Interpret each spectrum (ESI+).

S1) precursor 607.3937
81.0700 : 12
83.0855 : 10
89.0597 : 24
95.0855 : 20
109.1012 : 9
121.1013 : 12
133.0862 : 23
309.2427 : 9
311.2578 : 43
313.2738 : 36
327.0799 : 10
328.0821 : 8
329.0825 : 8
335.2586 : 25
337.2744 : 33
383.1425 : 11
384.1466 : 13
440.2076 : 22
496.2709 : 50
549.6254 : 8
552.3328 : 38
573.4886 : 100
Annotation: By mass alone: 121.1013 C9H13+, 109.1012 C8H13+, 95.0855 C7H11+, 89.0597 C4H9O2+, 83.0855 C6H11+, 81.0700 C6H9+. Often a marker: 89.0597 (polyethylene glycol unit); isomers are possible. The spectrum may be mixed. RT 479 s. CE 35.

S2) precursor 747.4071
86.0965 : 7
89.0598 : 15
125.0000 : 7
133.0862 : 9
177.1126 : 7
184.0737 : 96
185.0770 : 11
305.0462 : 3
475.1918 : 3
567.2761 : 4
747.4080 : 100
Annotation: By mass alone: 89.0598 C4H9O2+, 86.0965 C5H12N+. Often a marker: 89.0598 (polyethylene glycol unit); isomers are possible. The spectrum may be mixed. RT 478 s. CE 35.

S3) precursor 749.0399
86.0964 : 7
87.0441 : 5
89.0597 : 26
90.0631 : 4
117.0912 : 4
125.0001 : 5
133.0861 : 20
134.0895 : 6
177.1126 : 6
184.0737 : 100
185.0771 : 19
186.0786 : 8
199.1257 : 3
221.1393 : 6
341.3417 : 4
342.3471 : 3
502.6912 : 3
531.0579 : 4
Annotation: By mass alone: 89.0597 C4H9O2+, 87.0441 C4H7O2+, 86.0964 C5H12N+. Often a marker: 89.0597 (polyethylene glycol unit); isomers are possible. The spectrum may be mixed. RT 480 s. CE 35.

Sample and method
Sample origin: Homo sapiens
Acquired on: Obitrap ID-X Tribrid
Method: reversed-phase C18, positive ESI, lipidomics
Decomposition stage: Fresh
Clinical group: deceased body donor
Material: tibial bone
Time: 2-10 days (fresh, pre-placement)
Dataset: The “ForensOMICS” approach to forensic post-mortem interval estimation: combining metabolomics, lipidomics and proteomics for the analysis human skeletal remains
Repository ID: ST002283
